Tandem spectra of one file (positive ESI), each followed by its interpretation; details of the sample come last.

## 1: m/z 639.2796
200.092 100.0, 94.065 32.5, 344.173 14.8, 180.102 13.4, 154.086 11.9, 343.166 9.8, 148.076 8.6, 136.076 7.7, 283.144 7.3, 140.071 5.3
Fragments with one fitting formula: 154.086 C8H12NO2+, 140.071 C7H10NO2+, 136.076 C8H10NO+, 94.065 C6H8N+. RT 4.0 min.

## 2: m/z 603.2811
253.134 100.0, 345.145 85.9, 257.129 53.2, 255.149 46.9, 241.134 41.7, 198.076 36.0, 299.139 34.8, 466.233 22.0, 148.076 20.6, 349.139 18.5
Candidate ion formulas, none certain: C33H39N4O7+ (97% of fragment height). RT 4.1 min.

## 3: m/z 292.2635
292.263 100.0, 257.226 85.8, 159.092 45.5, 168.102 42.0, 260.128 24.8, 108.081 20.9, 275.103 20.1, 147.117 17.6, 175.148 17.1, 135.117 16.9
C19H34NO+; most likely C19H33NO as [M+H]+. No structure assigned. RT 3.9 min.
Candidates for C19H33NO [M+H]+, with the chance of each: CC12CCC3C(CCC4CC(N)CCC43C)C1CCC2O: 0.11; CC12CCC3C(CCC4CC(O)CCC43C)C1CCC2N: 0.07; CC12CC(O)C3C(CCC4CCCCC43C)C1CCC2N: 0.04; none of these: 0.78
Peak assignments: 292.263 = C19H34NO+ precursor; 257.226 = C19H29+; 175.148 = C13H19+; 147.117 = C11H15+; 135.117 = C10H15+; 108.081 = C7H10N+

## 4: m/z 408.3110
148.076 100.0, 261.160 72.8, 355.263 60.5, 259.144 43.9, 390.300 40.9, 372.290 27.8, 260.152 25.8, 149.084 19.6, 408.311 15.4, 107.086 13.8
Best ion formula, uncertain: C24H42NO4+. RT 3.9 min.
Peak assignments: 408.311 = C24H42NO4+ precursor; 390.300 = C24H40NO3+; 372.290 = C24H38NO2+; 355.263 = C24H35O2+; 149.084 = C9H11NO+•; 148.076 = C9H10NO+; 107.086 = C8H11+

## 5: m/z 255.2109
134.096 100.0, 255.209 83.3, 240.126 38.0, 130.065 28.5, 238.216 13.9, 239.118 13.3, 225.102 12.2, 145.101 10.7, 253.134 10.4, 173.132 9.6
Ion formula C19H27+; adduct and structure open. A better scan would help confirm this. RT 4.0 min.

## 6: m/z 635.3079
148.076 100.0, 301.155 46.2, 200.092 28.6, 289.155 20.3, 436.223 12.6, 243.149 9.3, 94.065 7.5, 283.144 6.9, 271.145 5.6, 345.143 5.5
Fragments with one fitting formula: 94.065 C6H8N+. Candidate ion formulas, none certain: C34H43N4O8+ (94% of fragment height). RT 4.0 min.

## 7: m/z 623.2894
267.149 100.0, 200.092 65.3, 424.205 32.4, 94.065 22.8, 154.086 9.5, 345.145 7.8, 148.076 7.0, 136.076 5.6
Fragments with one fitting formula: 154.086 C8H12NO2+, 136.076 C8H10NO+, 94.065 C6H8N+. RT 3.9 min.

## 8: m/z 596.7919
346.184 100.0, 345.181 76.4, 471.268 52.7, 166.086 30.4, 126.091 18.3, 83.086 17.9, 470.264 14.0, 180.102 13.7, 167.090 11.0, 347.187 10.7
Fragments with one fitting formula: 166.086 C9H12NO2+, 126.091 C7H12NO+, 83.086 C6H11+. RT 3.9 min.

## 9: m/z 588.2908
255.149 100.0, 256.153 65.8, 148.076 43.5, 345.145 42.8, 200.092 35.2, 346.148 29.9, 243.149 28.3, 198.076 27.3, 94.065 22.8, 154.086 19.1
C33H39N4O6+; most likely C33H38N4O6 as [M+H]+. No structure assigned. Class: Tetrapyrroles and derivatives. What was isolated is the M+1 isotope of that ion. RT 4.0 min.

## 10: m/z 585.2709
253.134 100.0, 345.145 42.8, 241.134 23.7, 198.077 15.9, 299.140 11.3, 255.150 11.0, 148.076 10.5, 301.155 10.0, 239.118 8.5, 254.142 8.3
Candidate ion formulas, none certain: C33H37N4O6+ (95% of fragment height). RT 4.1 min.

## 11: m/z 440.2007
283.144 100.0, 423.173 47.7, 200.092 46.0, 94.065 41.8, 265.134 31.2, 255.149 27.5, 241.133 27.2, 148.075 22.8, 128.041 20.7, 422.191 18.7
Neutral losses: NH3 to 423.173, H2O to 422.191. Fragments with one fitting formula: 148.075 C9H10NO+, 94.065 C6H8N+. RT 4.0 min.

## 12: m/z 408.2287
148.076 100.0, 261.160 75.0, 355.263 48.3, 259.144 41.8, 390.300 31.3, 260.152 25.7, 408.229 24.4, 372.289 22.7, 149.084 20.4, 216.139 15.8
Ion formula C24H30N3O3+; adduct and structure open. A better scan would help confirm this. RT 3.9 min.
Peak assignments: 408.229 = C24H30N3O3+ precursor; 261.160 = C15H21N2O2+; 260.152 = C15H20N2O2+•; 259.144 = C15H19N2O2+; 216.139 = C14H18NO+; 149.084 = C9H11NO+•; 148.076 = C9H10NO+

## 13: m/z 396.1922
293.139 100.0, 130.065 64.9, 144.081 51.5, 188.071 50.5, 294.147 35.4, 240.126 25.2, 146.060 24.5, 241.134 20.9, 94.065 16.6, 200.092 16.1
Fragments with one fitting formula: 144.081 C10H10N+, 130.065 C9H8N+, 94.065 C6H8N+. Often a marker: 130.065 (indole methylene); isomers are possible. RT 4.0 min.

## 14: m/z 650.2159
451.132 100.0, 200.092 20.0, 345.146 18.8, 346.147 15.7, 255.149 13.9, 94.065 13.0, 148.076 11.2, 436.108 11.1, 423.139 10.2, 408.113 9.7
Fragments with one fitting formula: 94.065 C6H8N+. RT 4.0 min.

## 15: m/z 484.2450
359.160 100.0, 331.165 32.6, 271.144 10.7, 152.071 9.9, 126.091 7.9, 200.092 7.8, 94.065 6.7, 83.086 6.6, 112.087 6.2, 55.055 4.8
C26H34N3O6+; most likely C26H33N3O6 as [M+H]+. No structure assigned. RT 4.1 min.
Peak assignments: 359.160 = C19H23N2O5+; 331.165 = C18H23N2O4+; 271.144 = C16H19N2O2+; 200.092 = C9H14NO4+; 152.071 = C8H10NO2+; 126.091 = C7H12NO+; 112.087 = C5H10N3+; 94.065 = C6H8N+; 83.086 = C6H11+; 55.055 = C4H7+

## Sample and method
Source given for the study: environmental samples
MS platform: Q Exactive
Preparation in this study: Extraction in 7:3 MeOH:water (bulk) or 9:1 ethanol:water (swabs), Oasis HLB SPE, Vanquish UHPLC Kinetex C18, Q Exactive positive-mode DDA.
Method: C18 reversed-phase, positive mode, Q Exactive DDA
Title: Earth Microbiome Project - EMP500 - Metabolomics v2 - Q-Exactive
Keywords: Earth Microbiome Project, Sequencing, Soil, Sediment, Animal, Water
